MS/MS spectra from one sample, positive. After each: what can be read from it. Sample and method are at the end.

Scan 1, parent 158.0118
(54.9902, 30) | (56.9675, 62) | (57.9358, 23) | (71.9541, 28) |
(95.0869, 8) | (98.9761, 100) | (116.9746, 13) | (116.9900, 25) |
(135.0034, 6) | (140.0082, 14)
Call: Likely inorganic or metal-containing ion. Eluted at 1.0 min.

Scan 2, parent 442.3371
(59.0511, 12) | (117.0903, 7) "C6H13O2+" | (175.1334, 25) "C9H19O3+" | (233.1766, 13) "C15H23NO+•" |
(301.1425, 100) | (367.2695, 69) "C18H39O7+ (loss of C3H9NO)" | (384.2960, 15) | (384.3280, 35) |
(425.3107, 86) "C21H45O8+ (loss of NH3)" | (442.3369, 79) "precursor"
Call: Ion C21H48NO8+, likely [M+NH4]+ of C21H44O8; structure open. Likely class: Organooxygen compounds. Eluted at 1.1 min.
Ranked candidates for C21H44O8 [M+NH4]+: PPG (7), CC(O)COC(C)COC(C)COC(C)COC(C)COC(C)COC(C)CO, p=0.13; something else, p=0.87

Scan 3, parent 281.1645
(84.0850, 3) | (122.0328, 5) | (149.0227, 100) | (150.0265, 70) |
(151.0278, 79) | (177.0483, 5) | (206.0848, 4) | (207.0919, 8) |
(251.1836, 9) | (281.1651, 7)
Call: Ion formula probably C16H23O4+. What was isolated is the M+2 isotope of that ion. Eluted at 1.3 min.

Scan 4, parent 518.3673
(159.0648, 86) "C7H11O4+" | (265.2519, 8) "C18H33O+" | (381.3001, 100) "C23H41O4+ (loss of C4H11NO4)" | (441.3192, 31) "C25H45O6+ (loss of C2H7NO2)" |
(483.3650, 6) | (501.3481, 11) | (518.3685, 63) "precursor"
Call: [M+NH4]+ of C27H48O8; a weak lead is 2,3-diacetyloxypropyl 12-acetyloxyoctadecanoate, CCCCCCC(CCCCCCCCCCC(=O)OCC(COC(C)=O)OC(C)=O)OC(C)=O or something close to it. Eluted at 1.5 min.
Ranked candidates for C27H48O8 [M+NH4]+: 2,3-diacetyloxypropyl 12-acetyloxyoctadecanoate, CCCCCCC(CCCCCCCCCCC(=O)OCC(COC(C)=O)OC(C)=O)OC(C)=O, p=0.30; 1,3-diacetyloxypropan-2-yl 12-acetyloxyoctadecanoate, CCCCCCC(CCCCCCCCCCC(=O)OC(COC(C)=O)COC(C)=O)OC(C)=O, p=0.07; 2,3-diacetyloxypropyl 10-acetyloxyoctadecanoate, CCCCCCCCC(CCCCCCCCC(=O)OCC(COC(C)=O)OC(C)=O)OC(C)=O, p=0.04; something else, p=0.59

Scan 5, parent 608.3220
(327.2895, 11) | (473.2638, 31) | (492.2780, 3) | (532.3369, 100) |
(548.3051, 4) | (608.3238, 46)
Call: Formula candidates: C30H51NNaO8S+ 0.09. Eluted at 1.8 min.

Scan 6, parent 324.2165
(59.0507, 14) | (87.0462, 13) | (101.0580, 11) | (115.0756, 15) "C6H11O2+" |
(149.0240, 100) "C8H5O3+ (loss of C10H25NO)" | (179.1042, 12) | (235.1682, 50) "C15H23O2+ (loss of C3H7NO2)" | (289.2003, 19) |
(307.2059, 10) | (309.2437, 11)
Call: Ion formula probably C18H30NO4+. Likely class: Benzene and substituted derivatives. Eluted at 2.1 min.

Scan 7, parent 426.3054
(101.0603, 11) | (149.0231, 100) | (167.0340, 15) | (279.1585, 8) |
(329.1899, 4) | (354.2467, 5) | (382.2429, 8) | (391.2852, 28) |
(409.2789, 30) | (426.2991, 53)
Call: Precursor loses NH3 to 409.2789. By mass alone: 101.0603 C5H9O2+. Formula candidates: C24H44NO3S+ 0.09. Eluted at 2.1 min.

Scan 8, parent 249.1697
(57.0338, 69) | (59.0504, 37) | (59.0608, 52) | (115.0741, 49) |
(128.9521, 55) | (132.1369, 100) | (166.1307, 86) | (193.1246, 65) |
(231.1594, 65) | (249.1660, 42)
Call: Ion formula probably C12H25O5+. The call may need more than this one scan. Much of the strong signal is not assigned to this ion. Eluted at 2.1 min.

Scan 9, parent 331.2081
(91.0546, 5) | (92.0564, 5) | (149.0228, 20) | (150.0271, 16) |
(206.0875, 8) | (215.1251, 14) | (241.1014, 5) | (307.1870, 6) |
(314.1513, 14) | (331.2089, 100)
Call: By mass alone: 91.0546 C7H7+. Often a marker: 91.0546 (benzyl or tropylium); isomers are possible. Eluted at 2.2 min.

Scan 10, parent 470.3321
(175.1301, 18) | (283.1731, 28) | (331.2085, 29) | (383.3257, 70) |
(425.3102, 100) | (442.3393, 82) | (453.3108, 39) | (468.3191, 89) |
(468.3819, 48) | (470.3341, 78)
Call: Precursor loses CH3NO to 425.3102. Eluted at 2.2 min.

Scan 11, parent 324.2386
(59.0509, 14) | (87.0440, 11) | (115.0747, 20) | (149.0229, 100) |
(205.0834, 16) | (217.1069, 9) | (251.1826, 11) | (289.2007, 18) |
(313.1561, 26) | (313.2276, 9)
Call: Precursor loses H2O + NH3 to 289.2007. By mass alone: 87.0440 C4H7O2+. Eluted at 2.2 min.

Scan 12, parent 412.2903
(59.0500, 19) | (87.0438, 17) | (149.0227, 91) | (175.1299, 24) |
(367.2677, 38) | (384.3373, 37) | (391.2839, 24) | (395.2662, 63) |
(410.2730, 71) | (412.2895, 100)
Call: Precursor loses CH3NO to 367.2677. By mass alone: 87.0438 C4H7O2+. Eluted at 2.2 min.

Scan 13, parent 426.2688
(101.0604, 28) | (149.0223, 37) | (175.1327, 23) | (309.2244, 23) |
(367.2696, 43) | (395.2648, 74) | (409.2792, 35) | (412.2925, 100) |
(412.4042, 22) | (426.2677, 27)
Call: By mass alone: 101.0604 C5H9O2+. Eluted at 2.3 min.

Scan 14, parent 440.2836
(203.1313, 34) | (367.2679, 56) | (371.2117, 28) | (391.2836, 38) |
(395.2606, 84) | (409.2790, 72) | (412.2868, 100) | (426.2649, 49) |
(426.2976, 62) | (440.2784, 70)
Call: Precursor loses CO to 412.2868, CH3NO to 395.2606. Eluted at 2.3 min.

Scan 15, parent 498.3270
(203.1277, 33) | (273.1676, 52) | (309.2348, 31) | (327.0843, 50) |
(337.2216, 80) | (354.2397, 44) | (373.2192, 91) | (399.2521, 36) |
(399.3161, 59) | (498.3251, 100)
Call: Ion formula probably C27H48NO5S+. The call may need more than this one scan. Eluted at 2.3 min.

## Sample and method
Organism or sample type: Mus musculus
Run type: standard
Method: QTOF positive mode
Material: lipid standards
Data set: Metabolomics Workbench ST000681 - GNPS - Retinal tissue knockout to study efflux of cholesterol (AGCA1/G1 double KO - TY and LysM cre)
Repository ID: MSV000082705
